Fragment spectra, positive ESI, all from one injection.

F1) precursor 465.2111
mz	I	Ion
83.0494	10.6	C5H7O+
95.0857	10.8	C7H11+
107.0858	13.1	C8H11+
119.0857	15.3	C9H11+
121.1013	12.6	C9H13+
145.1014	10.1	C11H13+
159.0808	10.2	C11H11O+
159.1172	10.2	C12H15+
161.0967	10.2	C11H13O+
173.0965	9.9	C12H13O+
239.1439	9.7	C17H19O+
253.1224	10.2	C17H17O2+
267.1380	14.3	C18H19O2+
281.1528	12.6
285.1483	10.8	C18H21O3+
309.1489	10.7
313.1451	15.3
327.1603	12.0	C20H23O4+
355.1543	14.3	C21H23O5+
433.1838	15.1
447.2042	13.0
465.2141	100.0	C24H33O9+ precursor
Tentative composition C24H33O9+. A better scan would help confirm this. Retention 8.8 min.
Possible structures for C24H32O9 [M+H]+ (probability): Renillafoulin A, CC(=O)OC1CCC(C)=CC2OC(=O)C(C)C2(O)C(OC(C)=O)C2C(C)(O)C(=O)C=CC12C, p=0.10; CC(=O)OCC1=CC2OC(=O)C(C)C2(O)C(O)C2C(C)C(=O)C=CC2(C)C(OC(C)=O)CC1, p=0.03; something else, p=0.87

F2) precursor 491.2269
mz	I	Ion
95.0493	8.5	C6H7O+
95.0858	12.0	C7H11+
107.0858	13.1	C8H11+
109.0650	13.5	C7H9O+
109.1010	10.5	C8H13+
119.0857	12.5	C9H11+
125.0599	8.8	C7H9O2+
133.1009	10.3	C10H13+
135.0807	11.5	C9H11O+
144.9929	21.3
145.1010	10.5	C11H13+
159.1171	9.2	C12H15+
161.0963	11.6	C11H13O+
173.0963	11.2	C12H13O+
201.0918	8.4	C13H13O2+
215.1065	9.6	C14H15O2+
223.1123	8.7	C16H15O+
257.1185	61.6	C16H17O3+
367.1908	9.1	C23H27O4+
381.1685	8.4
413.1970	8.8	C24H29O6+
491.2304	100.0	C26H35O9+ precursor
Likely formula C26H34O9 ([M+H]+, ion C26H35O9+). A better scan would help confirm this. Retention 8.8 min.
Possible structures for C26H34O9 [M+H]+ (probability): Terreusterpene D, C=C1CC2C3(C)CCC(=O)C(C)(C)C3C(=O)C3(O)OC(=O)C(C1(C)C(=O)C(C)(O)C(=O)OC)C23C, p=0.16; C=C1CC2C3(C)C(O)CC(=O)C(C)(C)C3C(=O)C(O)C2(C)C2C(=O)OC(C)(C(=O)OC)C(=O)C12C (in silico), p=0.03; something else, p=0.81

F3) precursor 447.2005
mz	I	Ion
93.0700	6.1	C7H9+
95.0492	5.1	C6H7O+
105.0702	5.3	C8H9+
107.0858	6.2	C8H11+
121.1012	5.7	C9H13+
133.0647	18.2	C9H9O+
133.1014	8.0	C10H13+
135.0807	5.5	C9H11O+
159.0806	4.8	C11H11O+
163.0752	4.7	C10H11O2+
173.0967	5.2	C12H13O+
213.1279	4.7	C15H17O+
267.1388	5.5	C18H19O2+
309.1492	5.9	C20H21O3+
309.1861	4.7	C21H25O2+
341.1760	5.8	C21H25O4+
369.1694	6.5	C22H25O5+
387.1808	5.2	C22H27O6+
397.2013	4.9
415.1735	10.6
429.2299	5.0
447.2036	100.0	C24H31O8+ precursor
The ion is C24H31O8+. A better scan would help confirm this. Retention 8.9 min.

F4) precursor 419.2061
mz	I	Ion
109.1011	10.1	C8H13+
119.0857	9.2	C9H11+
173.0964	10.6	C12H13O+
183.1171	10.3	C14H15+
187.1120	9.9	C13H15O+
199.1118	10.1	C14H15O+
225.1280	10.4	C16H17O+
227.1065	9.5	C15H15O2+
267.1017	9.5
281.1535	12.2	C19H21O2+
309.1494	14.4	C20H21O3+
313.1440	10.5	C19H21O4+
313.1805	11.1	C20H25O3+
323.1646	13.1	C21H23O3+
327.1595	13.4	C20H23O4+
341.1754	17.7	C21H25O4+
359.1862	14.6	C21H27O5+
369.1700	11.3	C22H25O5+
383.1825	10.3
387.1826	15.0
401.1931	12.7
419.2067	100.0	C23H31O7+ precursor
The ion is C23H31O7+. A better scan would help confirm this. Retention 8.9 min.

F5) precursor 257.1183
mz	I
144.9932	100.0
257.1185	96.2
Reads as calcium adduct ion (CaC13H22ONa+). Retention 8.9 min.

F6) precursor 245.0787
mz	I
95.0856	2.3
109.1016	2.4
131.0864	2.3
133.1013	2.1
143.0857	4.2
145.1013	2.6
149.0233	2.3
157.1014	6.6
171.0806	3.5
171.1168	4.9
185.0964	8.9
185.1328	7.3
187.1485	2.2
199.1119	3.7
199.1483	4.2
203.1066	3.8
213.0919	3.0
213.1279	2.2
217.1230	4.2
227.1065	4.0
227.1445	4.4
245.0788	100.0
Tentative composition C12H14NaO4+. Retention 8.9 min.

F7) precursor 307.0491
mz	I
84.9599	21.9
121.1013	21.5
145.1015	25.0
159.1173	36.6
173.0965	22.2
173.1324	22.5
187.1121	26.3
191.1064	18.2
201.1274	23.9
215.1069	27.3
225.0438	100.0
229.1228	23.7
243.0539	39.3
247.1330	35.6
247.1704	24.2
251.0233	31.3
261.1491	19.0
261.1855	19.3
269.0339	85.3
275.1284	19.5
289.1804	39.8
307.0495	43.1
Reads as metal adduct ion. A better scan would help confirm this. Retention 9.0 min.

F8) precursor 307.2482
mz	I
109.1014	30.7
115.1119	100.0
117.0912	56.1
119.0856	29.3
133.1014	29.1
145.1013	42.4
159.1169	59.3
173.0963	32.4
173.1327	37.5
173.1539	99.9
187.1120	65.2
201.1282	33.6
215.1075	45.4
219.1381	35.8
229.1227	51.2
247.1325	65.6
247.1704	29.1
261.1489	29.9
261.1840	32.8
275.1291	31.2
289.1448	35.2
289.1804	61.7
Likely formula C16H34O5 ([M+H]+, ion C16H35O5+). Some main peaks are unassigned, so the spectrum may be mixed. Retention 9.1 min.

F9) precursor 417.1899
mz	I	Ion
83.0495	5.0	C5H7O+
105.0704	5.3	C8H9+
107.0861	5.3	C8H11+
119.0859	6.1	C9H11+
145.1020	6.8	C11H13+
157.1017	6.9	C12H13+
171.1181	4.9	C13H15+
197.1327	4.7	C15H17+
203.1079	4.8	C13H15O2+
251.1449	6.6
279.1406	5.6
293.1549	5.8	C20H21O2+
297.1501	5.6
297.1862	5.1	C20H25O2+
311.1661	5.2
325.1452	5.5
339.1979	6.1
357.1709	6.4	C21H25O5+
385.1633	10.7	C20H26NaO6+
399.1802	5.5
399.2228	7.9
417.1908	100.0	C21H30NaO7+ precursor
Tentative composition C21H30NaO7+. This ion alone may not settle the call. Retention 9.1 min.

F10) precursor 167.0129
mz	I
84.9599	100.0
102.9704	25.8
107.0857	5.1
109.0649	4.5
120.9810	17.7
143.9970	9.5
Reads as inorganic or metal-containing ion. Retention 9.2 min.

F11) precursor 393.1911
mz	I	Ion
157.1017	21.7	C12H13+
171.1167	20.8	C13H15+
185.1330	19.0	C14H17+
199.1123	18.9	C14H15O+
213.1268	23.7	C15H17O+
227.1079	19.8	C15H15O2+
227.1435	24.8	C16H19O+
241.1233	28.8	C16H17O2+
255.1393	32.5	C17H19O2+
269.1540	20.0	C18H21O2+
273.1493	30.4	C17H21O3+
283.1336	32.2	C18H19O3+
287.1660	18.8
297.1492	23.9	C19H21O3+
301.1440	31.8	C18H21O4+
315.1591	41.4	C19H23O4+
319.1537	17.9	C18H23O5+
333.1695	25.4	C19H25O5+
343.1540	21.8	C20H23O5+
361.1647	38.6	C20H25O6+
375.1767	23.6
393.1937	100.0	C21H29O7+ precursor
Likely formula C21H28O7 ([M+H]+, ion C21H29O7+). Retention 9.2 min.

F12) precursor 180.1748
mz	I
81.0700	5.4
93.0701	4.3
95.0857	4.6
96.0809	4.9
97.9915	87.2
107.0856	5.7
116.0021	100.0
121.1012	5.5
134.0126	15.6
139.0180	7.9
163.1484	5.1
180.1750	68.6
The ion is C12H22N+. A better scan would help confirm this. Some main peaks are unassigned, so the spectrum may be mixed. Retention 9.2 min.

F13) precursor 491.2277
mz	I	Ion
95.0857	11.3	C7H11+
105.0703	7.7	C8H9+
107.0856	11.8	C8H11+
109.0650	8.6	C7H9O+
109.1014	7.7	C8H13+
119.0858	10.4	C9H11+
121.0653	7.3	C8H9O+
121.1017	8.9	C9H13+
133.1013	11.1	C10H13+
135.0806	8.6	C9H11O+
145.1017	15.0	C11H13+
159.0809	8.1	C11H11O+
161.0966	9.1	C11H13O+
173.0966	8.2	C12H13O+
177.0906	8.6	C11H13O2+
241.1231	7.8	C16H17O2+
293.1542	8.5	C20H21O2+
339.1974	7.4
353.1763	8.7	C22H25O4+
381.1667	7.5
395.2237	7.9
491.2304	100.0	C26H35O9+ precursor
Tentative composition C26H35O9+. Retention 9.2 min.

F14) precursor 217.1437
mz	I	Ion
79.0545	5.9	C6H7+
81.0701	6.4	C6H9+
83.0857	19.6	C6H11+
93.0700	8.5	C7H9+
97.1013	72.3	C7H13+
107.0856	31.1	C8H11+
125.0963	100.0	C8H13O+
135.0806	23.7	C9H11O+
149.1327	7.3
153.0912	18.6	C9H13O2+
157.1225	9.1	C9H17O2+ (*CCCCCCCC(=O)OC)
171.1018	4.8	C9H15O3+
203.1279	56.1	C10H19O4+
[M+H]+ of C11H20O4, probably Dimethyl azelate, COC(=O)CCCCCCCC(=O)OC. Likely class: Fatty Acyls. Retention 9.3 min.
Possible structures for C11H20O4 [M+H]+ (probability): Dimethyl azelate, COC(=O)CCCCCCCC(=O)OC, p=0.71; 10-Methoxy-10-oxodecanoic acid, COC(=O)CCCCCCCCC(=O)O, p=0.04; something else, p=0.25

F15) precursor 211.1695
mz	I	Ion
81.0702	51.7	C6H9+
83.0858	42.0	C6H11+
91.0544	15.4	C7H7+
93.0700	23.9	C7H9+
95.0857	100.0	C7H11+
97.0650	19.3	C6H9O+
97.1014	29.9	C7H13+
105.0701	21.1	C8H9+
107.0857	25.0	C8H11+
109.1014	67.3	C8H13+
111.0806	14.7	C7H11O+
119.0857	39.5
123.0806	13.1	C8H11O+
133.1014	44.6	C10H13+
135.1171	15.3	C10H15+
137.0964	13.7	C9H13O+
147.1170	21.3	C11H15+
149.1327	18.0	C11H17+
151.1484	22.6	C11H19+
175.1484	94.8	C13H19+
193.1590	43.6	C13H21O+
211.1697	28.1	C13H23O2+ precursor
Likely the lipid FA 13:1;O (C13H24O3, [M+H-H2O]+). Retention 9.4 min.

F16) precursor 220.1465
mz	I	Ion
81.0702	9.3	C6H9+
83.0857	39.1	C6H11+
86.0602	7.9	C4H8NO+
88.0758	3.7	C4H10NO+
93.0700	12.8	C7H9+
95.0857	8.0	C7H11+
97.0649	13.5	C6H9O+
97.1013	8.3	C7H13+
100.0758	15.1	C5H10NO+
107.0857	13.3	C8H11+
109.1014	7.7	C8H13+
111.0806	13.2	C7H11O+
114.0915	12.5	C6H12NO+
121.1013	10.0
123.1168	4.1	C9H15+
125.0963	5.0
125.1326	4.9	C9H17+
128.1071	6.3	C7H14NO+
149.1327	45.3
167.1433	21.6
184.1698	19.0	C11H22NO+
220.1468	100.0	C11H23ClNO+ precursor
Tentative composition C11H23ClNO+. Retention 9.4 min.

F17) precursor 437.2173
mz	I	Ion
95.0858	20.8	C7H11+
107.0859	18.8	C8H11+
119.0856	21.4	C9H11+
121.1014	21.8	C9H13+
145.1014	21.2	C11H13+
185.1325	22.2	C14H17+
187.1123	22.1	C13H15O+
189.0916	19.9	C12H13O2+
225.1277	23.0	C16H17O+
239.1436	23.5	C17H19O+
253.1225	20.5
267.1388	24.0
285.1486	21.5	C18H21O3+
295.1328	21.2
299.1639	23.4	C19H23O3+
313.1435	24.7
327.1596	28.2	C20H23O4+
359.1854	28.9	C21H27O5+
387.1789	23.8
405.1933	36.0
419.2066	18.8	C23H31O7+
437.2174	100.0	C23H33O8+ precursor
Likely formula C23H32O8 ([M+H]+, ion C23H33O8+). Retention 9.4 min.

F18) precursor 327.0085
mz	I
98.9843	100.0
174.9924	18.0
Tentative composition C9H19Cl3O4P+. Retention 9.5 min.
Possible structures for C9H18Cl3O4P [M+H]+ (probability): Tris(2-chloropropyl) phosphate, CC(Cl)COP(=O)(OCC(C)Cl)OCC(C)Cl, p=0.37; Tris(1-chloro-2-propyl)phosphate, CC(CCl)OP(=O)(OC(C)CCl)OC(C)CCl, p=0.17; bis(1-chloropropan-2-yl) 2-chloropropyl phosphate, CC(Cl)COP(=O)(OC(C)CCl)OC(C)CCl, p=0.06; 1-chloropropan-2-yl bis(2-chloropropyl) phosphate, CC(Cl)COP(=O)(OCC(C)Cl)OC(C)CCl, p=0.04; Tris(3-chloropropyl) phosphate, O=P(OCCCCl)(OCCCCl)OCCCCl, p=0.04; something else, p=0.32

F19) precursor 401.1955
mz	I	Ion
95.0858	6.5	C7H11+
105.0701	5.5	C8H9+
107.0859	5.7	C8H11+
119.0860	9.0	C9H11+
133.1015	6.2	C10H13+
135.0805	6.2	C9H11O+
143.0856	5.4	C11H11+
145.1015	6.8	C11H13+
147.1171	5.6	C11H15+
159.1169	7.4	C12H15+
171.1169	6.2	C13H15+
183.1169	5.4	C14H15+
209.1334	5.3	C16H17+
221.1333	6.4	C17H17+
267.1385	6.4	C18H19O2+
281.1548	6.7	C19H21O2+
309.1493	6.5	C20H21O3+
323.1634	7.0
341.1754	10.8	C21H25O4+
369.1689	9.1
383.2235	5.6
401.1945	100.0	C23H29O6+ precursor
The ion is C23H29O6+. A better scan would help confirm this. Retention 9.6 min.

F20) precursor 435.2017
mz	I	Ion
81.0703	8.5	C6H9+
95.0857	9.0	C7H11+
107.0861	8.4	C8H11+
119.0860	10.1	C9H11+
121.1014	9.4	C9H13+
133.1015	8.0	C10H13+
157.1010	9.9	C12H13+
159.0809	9.0	C11H11O+
171.1171	10.5	C13H15+
173.0969	8.3	C12H13O+
195.1182	8.5
199.1126	8.5	C14H15O+
283.1340	8.0	C18H19O3+
297.1498	8.5	C19H21O3+
315.1616	8.1
325.1440	8.1	C20H21O4+
325.1807	8.8	C21H25O3+
343.1544	8.7	C20H23O5+
357.2073	8.2	C22H29O4+
385.2038	8.9
403.1737	12.0
435.2010	100.0	C23H31O8+ precursor
Likely formula C23H30O8 ([M+H]+, ion C23H31O8+). Retention 9.6 min.

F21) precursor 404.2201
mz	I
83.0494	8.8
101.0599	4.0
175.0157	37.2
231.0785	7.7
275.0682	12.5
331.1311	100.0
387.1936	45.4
Reads as metal adduct ion. Retention 9.6 min.

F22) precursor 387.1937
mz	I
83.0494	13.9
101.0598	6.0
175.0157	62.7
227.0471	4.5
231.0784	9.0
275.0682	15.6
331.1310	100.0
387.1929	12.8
Precursor loses C4H8 to 331.1310. Formula candidates: C19H32O6P+ 0.58. Under C19H32O6P+: fragment formulas: 331.1310 C15H24O6P+, 275.0682 C11H16O6P+, 231.0784 C10H16O4P+, 227.0471 C10H12O4P+, 175.0157 C6H8O4P+, 101.0598 C5H9O2+, 83.0494 C5H7O+. Retention 9.6 min.

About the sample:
Source given for the study: environmental samples
Instrument: Q Exactive
Material: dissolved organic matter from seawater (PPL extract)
Extract: solid phase extraction (PPL), methanol
Method: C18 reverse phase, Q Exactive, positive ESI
Dataset: Lab ETNP 2017 and 2018
Tags: DOM, marine metabolomes
